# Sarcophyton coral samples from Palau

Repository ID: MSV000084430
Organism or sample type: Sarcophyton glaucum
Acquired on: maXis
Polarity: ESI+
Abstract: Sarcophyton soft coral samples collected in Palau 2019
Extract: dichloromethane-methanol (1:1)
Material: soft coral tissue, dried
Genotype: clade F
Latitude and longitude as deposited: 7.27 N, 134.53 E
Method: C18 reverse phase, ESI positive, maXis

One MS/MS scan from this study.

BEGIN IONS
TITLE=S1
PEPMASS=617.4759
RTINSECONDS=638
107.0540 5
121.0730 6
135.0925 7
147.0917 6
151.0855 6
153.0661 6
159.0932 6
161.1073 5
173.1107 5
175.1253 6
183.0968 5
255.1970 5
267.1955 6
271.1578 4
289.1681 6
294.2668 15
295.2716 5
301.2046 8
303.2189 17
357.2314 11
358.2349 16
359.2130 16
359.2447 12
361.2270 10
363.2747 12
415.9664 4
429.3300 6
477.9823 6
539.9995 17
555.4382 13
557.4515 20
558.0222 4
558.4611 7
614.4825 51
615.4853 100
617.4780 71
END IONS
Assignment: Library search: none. No formula scored well. Low-mass fragments fit 161.1073 C10H13N2+, 153.0661 C7H9N2O2+.
